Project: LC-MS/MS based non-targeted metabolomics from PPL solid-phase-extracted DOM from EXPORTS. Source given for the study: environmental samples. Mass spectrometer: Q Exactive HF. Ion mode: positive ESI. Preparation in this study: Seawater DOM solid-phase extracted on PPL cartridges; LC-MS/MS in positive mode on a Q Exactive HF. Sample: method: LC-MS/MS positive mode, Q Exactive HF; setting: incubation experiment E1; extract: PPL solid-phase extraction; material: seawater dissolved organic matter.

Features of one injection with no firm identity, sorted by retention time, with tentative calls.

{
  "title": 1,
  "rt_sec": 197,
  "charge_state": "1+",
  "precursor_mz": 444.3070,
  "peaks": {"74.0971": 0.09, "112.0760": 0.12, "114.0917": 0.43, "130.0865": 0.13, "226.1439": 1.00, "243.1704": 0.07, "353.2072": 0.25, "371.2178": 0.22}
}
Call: Small ions: 130.0865 C6H12NO2+, 114.0917 C6H12NO+, 112.0760 C6H10NO+, 74.0971 C4H12N+.

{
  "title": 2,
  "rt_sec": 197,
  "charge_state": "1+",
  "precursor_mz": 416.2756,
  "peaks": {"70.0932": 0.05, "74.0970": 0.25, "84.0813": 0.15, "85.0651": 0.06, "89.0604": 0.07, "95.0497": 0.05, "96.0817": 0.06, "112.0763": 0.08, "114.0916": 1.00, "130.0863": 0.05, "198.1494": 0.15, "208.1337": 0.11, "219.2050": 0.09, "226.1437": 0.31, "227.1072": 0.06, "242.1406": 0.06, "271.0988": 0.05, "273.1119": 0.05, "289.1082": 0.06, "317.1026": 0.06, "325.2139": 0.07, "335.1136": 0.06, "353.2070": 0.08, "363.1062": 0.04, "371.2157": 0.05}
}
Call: Small ions: 114.0916 C6H12NO+, 112.0763 C6H10NO+, 95.0497 C6H7O+, 89.0604 C4H9O2+, 85.0651 C5H9O+, 84.0813 C5H10N+, 74.0970 C4H12N+.

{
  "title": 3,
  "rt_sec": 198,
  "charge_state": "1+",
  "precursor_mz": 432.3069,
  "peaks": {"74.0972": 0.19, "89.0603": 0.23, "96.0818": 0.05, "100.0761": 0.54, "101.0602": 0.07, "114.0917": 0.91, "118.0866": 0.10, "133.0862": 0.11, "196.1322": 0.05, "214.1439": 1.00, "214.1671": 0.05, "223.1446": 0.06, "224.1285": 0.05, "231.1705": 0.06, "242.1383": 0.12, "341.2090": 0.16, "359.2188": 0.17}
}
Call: Ion C21H42N3O6+, likely [M+NH4]+ of C21H38N2O6; structure open.
Peak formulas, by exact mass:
  359.2188: C17H31N2O6+ (loss of C4H11N)
  231.1705: C11H23N2O3+
  224.1285: C12H18NO3+
  223.1446: C12H19N2O2+
  214.1439: C11H20NO3+
  118.0866: C5H12NO2+
  114.0917: C6H12NO+
  101.0602: C5H9O2+
  100.0761: C5H10NO+
  96.0818: C6H10N+
  74.0972: C4H12N+

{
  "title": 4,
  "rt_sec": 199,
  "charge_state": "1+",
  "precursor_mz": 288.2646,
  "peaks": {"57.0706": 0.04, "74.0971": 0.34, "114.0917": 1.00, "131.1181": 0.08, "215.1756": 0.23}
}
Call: Ranked ion formulas (unconfirmed): C15H34N3O2+ (score 0.78, explains 89%). The first would be C15H33N3O2 as [M+H]+. Assuming C15H34N3O2+: assigned ions: 215.1756 C11H23N2O2+, 131.1181 C6H15N2O+, 114.0917 C6H12NO+, 74.0971 C4H12N+, 57.0706 C4H9+.

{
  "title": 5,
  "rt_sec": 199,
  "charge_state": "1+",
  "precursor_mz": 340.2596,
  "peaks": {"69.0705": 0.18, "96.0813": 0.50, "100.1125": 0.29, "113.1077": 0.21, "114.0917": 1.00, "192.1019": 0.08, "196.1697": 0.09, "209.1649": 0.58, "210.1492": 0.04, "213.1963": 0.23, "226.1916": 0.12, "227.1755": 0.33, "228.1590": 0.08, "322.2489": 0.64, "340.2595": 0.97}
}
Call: Ion C18H34N3O3+, likely [M+H]+ of C18H33N3O3; structure open.
Peak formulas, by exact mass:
  340.2595: C18H34N3O3+ precursor
  227.1755: C12H23N2O2+
  226.1916: C12H24N3O+
  213.1963: C12H25N2O+
  210.1492: C12H20NO2+
  209.1649: C12H21N2O+
  196.1697: C12H22NO+
  114.0917: C6H12NO+
  113.1077: C6H13N2+
  100.1125: C6H14N+
  96.0813: C6H10N+
  69.0705: C5H9+
Candidates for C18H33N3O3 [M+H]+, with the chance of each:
  0.23 O=C1CCCCCNC(=O)CCCCCNC(=O)CCCCCN1
  0.13 O=C1CCCCCNC(=O)CCCCC(=O)NCCCCCCN1 (in silico)
  0.64 none of these

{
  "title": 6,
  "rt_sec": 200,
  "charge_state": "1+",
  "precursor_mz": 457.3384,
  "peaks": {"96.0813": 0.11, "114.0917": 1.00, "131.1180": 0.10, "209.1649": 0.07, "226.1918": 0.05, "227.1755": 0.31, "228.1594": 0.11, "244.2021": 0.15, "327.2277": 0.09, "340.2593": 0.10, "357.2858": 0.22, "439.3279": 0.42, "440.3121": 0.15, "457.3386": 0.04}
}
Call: Ion C23H45N4O5+, likely [M+H]+ of C23H44N4O5; structure open.
Peak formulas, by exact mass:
  457.3386: C23H45N4O5+ precursor
  244.2021: C12H26N3O2+
  228.1594: C12H22NO3+
  227.1755: C12H23N2O2+
  226.1918: C12H24N3O+
  209.1649: C12H21N2O+
  131.1180: C6H15N2O+
  114.0917: C6H12NO+
  96.0813: C6H10N+

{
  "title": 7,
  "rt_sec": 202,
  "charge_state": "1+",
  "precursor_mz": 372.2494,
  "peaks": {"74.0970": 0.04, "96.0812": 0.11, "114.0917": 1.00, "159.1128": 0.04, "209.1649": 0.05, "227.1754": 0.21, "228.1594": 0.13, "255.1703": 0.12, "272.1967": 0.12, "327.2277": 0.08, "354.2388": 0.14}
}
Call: Ion C18H34N3O5+, likely [M+H]+ of C18H33N3O5; structure open.
Peak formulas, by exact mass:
  255.1703: C13H23N2O3+
  228.1594: C12H22NO3+
  227.1754: C12H23N2O2+
  209.1649: C12H21N2O+
  159.1128: C7H15N2O2+
  114.0917: C6H12NO+
  96.0812: C6H10N+
  74.0970: C4H12N+
Candidates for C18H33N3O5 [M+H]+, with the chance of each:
  0.12 NC(=O)CCCCCNC(=O)CCCCCNC(=O)CCCCC(=O)O (in silico)
  0.03 CC(=O)CCC(NC(=O)CCCCCNC(=O)CCCCCN)C(=O)O (in silico)
  0.85 none of these

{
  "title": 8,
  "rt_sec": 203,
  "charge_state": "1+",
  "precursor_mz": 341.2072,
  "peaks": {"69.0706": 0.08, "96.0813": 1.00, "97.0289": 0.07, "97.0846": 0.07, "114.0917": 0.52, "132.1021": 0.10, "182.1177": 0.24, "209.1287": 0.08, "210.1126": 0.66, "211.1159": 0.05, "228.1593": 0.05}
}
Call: Ion C17H29N2O5+, likely [M+H]+ of C17H28N2O5; structure open.
Peak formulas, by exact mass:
  228.1593: C12H22NO3+
  210.1126: C11H16NO3+
  209.1287: C11H17N2O2+
  182.1177: C10H16NO2+
  132.1021: C6H14NO2+
  114.0917: C6H12NO+
  97.0289: C5H5O2+
  96.0813: C6H10N+
  69.0706: C5H9+
Candidates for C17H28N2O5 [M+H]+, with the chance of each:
  0.17 CC(=O)C=CC(=O)NCCCCCC(=O)NCCCCCC(=O)O (in silico)
  0.83 none of these

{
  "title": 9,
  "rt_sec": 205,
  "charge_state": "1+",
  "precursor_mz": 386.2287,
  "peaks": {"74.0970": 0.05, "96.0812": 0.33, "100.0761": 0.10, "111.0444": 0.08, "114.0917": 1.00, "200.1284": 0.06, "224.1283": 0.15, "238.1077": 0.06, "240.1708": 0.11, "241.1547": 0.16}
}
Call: Best ion formula, uncertain: C18H32N3O6+.
Peak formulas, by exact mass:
  241.1547: C12H21N2O3+
  240.1708: C12H22N3O2+
  238.1077: C12H16NO4+
  224.1283: C12H18NO3+
  200.1284: C10H18NO3+
  114.0917: C6H12NO+
  111.0444: C6H7O2+
  100.0761: C5H10NO+
  96.0812: C6H10N+
  74.0970: C4H12N+

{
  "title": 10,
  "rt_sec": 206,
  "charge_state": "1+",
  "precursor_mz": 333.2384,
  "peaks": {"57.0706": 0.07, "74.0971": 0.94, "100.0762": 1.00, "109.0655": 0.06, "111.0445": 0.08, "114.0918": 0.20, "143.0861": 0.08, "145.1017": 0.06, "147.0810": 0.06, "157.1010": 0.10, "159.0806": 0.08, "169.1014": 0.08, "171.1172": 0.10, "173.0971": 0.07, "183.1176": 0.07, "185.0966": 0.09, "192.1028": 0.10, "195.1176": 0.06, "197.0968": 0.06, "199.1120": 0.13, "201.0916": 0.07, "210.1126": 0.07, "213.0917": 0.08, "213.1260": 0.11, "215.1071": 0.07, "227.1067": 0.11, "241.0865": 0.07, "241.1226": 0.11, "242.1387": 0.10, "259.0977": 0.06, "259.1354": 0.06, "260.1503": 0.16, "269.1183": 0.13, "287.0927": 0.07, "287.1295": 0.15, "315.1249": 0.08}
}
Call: Best ion formula, uncertain: C16H33N2O5+.
Peak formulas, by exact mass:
  260.1503: C12H22NO5+ (loss of C4H11N)
  183.1176: C14H15+
  173.0971: C12H13O+
  171.1172: C13H15+
  169.1014: C13H13+
  159.0806: C11H11O+
  157.1010: C12H13+
  147.0810: C10H11O+
  145.1017: C11H13+
  143.0861: C11H11+
  114.0918: C6H12NO+
  111.0445: C6H7O2+
  109.0655: C7H9O+
  100.0762: C5H10NO+
  74.0971: C4H12N+
  57.0706: C4H9+

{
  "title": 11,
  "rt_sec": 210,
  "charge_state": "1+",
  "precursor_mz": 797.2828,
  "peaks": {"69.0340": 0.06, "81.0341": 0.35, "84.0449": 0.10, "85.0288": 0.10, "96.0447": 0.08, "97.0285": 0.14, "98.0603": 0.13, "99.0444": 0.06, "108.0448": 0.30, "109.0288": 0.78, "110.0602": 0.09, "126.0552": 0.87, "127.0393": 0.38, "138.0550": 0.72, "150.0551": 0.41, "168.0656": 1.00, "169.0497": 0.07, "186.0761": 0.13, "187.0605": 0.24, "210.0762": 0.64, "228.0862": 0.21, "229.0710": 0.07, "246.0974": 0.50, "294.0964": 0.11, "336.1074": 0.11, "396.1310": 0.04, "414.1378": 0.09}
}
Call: Best ion formula, uncertain: C32H49N2O21+.
Peak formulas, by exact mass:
  396.1310: C18H22NO9+
  246.0974: C10H16NO6+
  229.0710: C10H13O6+
  210.0762: C10H12NO4+
  187.0605: C8H11O5+
  186.0761: C8H12NO4+
  169.0497: C8H9O4+
  168.0656: C8H10NO3+
  150.0551: C8H8NO2+
  138.0550: C7H8NO2+
  127.0393: C6H7O3+
  126.0552: C6H8NO2+
  110.0602: C6H8NO+
  109.0288: C6H5O2+
  108.0448: C6H6NO+
  99.0444: C5H7O2+
  98.0603: C5H8NO+
  97.0285: C5H5O2+
  96.0447: C5H6NO+
  85.0288: C4H5O2+
  84.0449: C4H6NO+
  81.0341: C5H5O+
  69.0340: C4H5O+

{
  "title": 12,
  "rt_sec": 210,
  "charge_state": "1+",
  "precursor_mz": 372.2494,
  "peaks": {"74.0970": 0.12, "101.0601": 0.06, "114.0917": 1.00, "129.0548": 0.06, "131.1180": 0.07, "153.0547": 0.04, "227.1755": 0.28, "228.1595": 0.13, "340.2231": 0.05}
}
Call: Ion C18H34N3O5+, likely [M+H]+ of C18H33N3O5; structure open.
Peak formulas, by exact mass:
  228.1595: C12H22NO3+
  227.1755: C12H23N2O2+
  153.0547: C8H9O3+
  131.1180: C6H15N2O+
  129.0548: C6H9O3+
  114.0917: C6H12NO+
  101.0601: C5H9O2+
  74.0970: C4H12N+

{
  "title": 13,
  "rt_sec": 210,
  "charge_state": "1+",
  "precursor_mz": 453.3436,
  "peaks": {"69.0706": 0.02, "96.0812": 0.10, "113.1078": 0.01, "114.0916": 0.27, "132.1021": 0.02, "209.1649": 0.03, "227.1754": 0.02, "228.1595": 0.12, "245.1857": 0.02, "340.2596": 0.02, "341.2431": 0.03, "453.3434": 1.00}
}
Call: [M+H]+ of C24H44N4O4, probably O=C1CCCCCNC(=O)CCCCCNC(=O)CCCCCNC(=O)CCCCCN1.
Peak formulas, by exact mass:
  453.3434: C24H45N4O4+ precursor
  228.1595: C12H22NO3+
  227.1754: C12H23N2O2+
  209.1649: C12H21N2O+
  132.1021: C6H14NO2+
  114.0916: C6H12NO+
  113.1078: C6H13N2+
  96.0812: C6H10N+
  69.0706: C5H9+
Candidates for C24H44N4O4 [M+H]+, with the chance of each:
  0.74 O=C1CCCCCNC(=O)CCCCCNC(=O)CCCCCNC(=O)CCCCCN1
  0.26 none of these

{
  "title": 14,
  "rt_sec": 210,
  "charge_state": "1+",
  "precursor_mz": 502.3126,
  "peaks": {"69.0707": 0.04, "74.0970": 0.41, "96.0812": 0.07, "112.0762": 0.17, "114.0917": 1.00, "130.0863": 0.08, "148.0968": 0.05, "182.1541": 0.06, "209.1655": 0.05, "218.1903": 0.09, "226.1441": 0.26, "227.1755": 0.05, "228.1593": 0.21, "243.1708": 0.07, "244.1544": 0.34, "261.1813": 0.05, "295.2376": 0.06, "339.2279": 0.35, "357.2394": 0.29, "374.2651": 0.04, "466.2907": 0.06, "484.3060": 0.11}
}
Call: Small ions: 130.0863 C6H12NO2+, 114.0917 C6H12NO+, 112.0762 C6H10NO+, 96.0812 C6H10N+, 74.0970 C4H12N+.

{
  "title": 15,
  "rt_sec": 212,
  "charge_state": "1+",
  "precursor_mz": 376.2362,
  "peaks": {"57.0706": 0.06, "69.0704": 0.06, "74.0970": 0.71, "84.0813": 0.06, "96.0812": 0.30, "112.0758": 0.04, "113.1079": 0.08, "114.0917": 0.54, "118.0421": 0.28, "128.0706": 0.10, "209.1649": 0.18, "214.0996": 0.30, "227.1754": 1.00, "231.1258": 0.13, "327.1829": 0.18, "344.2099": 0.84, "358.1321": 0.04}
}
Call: Small ions: 114.0917 C6H12NO+, 113.1079 C6H13N2+, 96.0812 C6H10N+, 84.0813 C5H10N+, 74.0970 C4H12N+, 69.0704 C5H9+.

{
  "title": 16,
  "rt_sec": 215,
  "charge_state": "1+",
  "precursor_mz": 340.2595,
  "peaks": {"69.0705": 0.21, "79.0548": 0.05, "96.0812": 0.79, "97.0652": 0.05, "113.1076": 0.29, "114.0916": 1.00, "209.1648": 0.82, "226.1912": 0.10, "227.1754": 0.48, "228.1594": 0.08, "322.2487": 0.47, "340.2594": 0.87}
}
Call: [M+H]+ of C18H33N3O3, probably O=C1CCCCCNC(=O)CCCCCNC(=O)CCCCCN1. Likely class: Lactams.
Peak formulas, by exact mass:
  340.2594: C18H34N3O3+ precursor
  228.1594: C12H22NO3+
  227.1754: C12H23N2O2+
  209.1648: C12H21N2O+
  114.0916: C6H12NO+
  113.1076: C6H13N2+
  97.0652: C6H9O+
  96.0812: C6H10N+
  79.0548: C6H7+
  69.0705: C5H9+
Candidates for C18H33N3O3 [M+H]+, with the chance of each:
  0.75 O=C1CCCCCNC(=O)CCCCCNC(=O)CCCCCN1
  0.25 none of these
